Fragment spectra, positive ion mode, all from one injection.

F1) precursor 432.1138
strong (>30%): 166.050 [C8H8NO3+] 194.045 [C9H8NO4+]
medium (5-30%): 85.029 [C4H5O2+] 109.028 [C6H5O2+] 110.060 [C6H8NO+] 127.039 [C6H7O3+] 140.068 212.055 [C9H10NO5+] 238.180
weak (<5%): 116.841 208.816 209.990 326.986
Annotation?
Ion formula probably C17H22NO12+. It comes off at 2.7 min.

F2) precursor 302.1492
strong (>30%): 188.071 [C11H10NO2+ loss of C5H10N2O] 302.151 [C16H20N3O3+ precursor]
medium (5-30%): 107.086 [C8H11+ loss of C8H9N3O3] 125.096 [C8H13O+ loss of C8H7N3O2] 145.050 205.098 [C11H13N2O2+ loss of C5H7NO] 206.070 [C10H10N2O3+•] 224.081 [C13H10N3O+ loss of C3H10O2]
weak (<5%): 86.097 [C5H12N+] 102.092 [C5H12NO+] 106.118 184.134 218.102 230.071 256.013 256.144 [C15H18N3O+ loss of CH2O2] 273.996 274.060
Identity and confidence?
Ion formula probably C16H20N3O3+. Possibly formed in the source. It comes off at 1.9 min.

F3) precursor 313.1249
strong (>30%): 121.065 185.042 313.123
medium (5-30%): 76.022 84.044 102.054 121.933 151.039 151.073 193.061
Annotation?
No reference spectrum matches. No formula scored well. Losses from the precursor: C6H10O5 to 151.073. Small ions: 102.054 C4H8NO2+, 84.044 C4H6NO+. It comes off at 2.5 min.

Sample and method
Organism or sample type: Zea mays, Bacillus subtilis
MS platform: Q-Exactive
Preparation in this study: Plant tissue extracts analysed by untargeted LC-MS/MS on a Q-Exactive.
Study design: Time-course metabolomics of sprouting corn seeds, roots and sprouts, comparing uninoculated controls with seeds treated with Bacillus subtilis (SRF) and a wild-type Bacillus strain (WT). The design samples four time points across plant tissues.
Material: root
Time: time point T4
Project: Corn Time Laps II
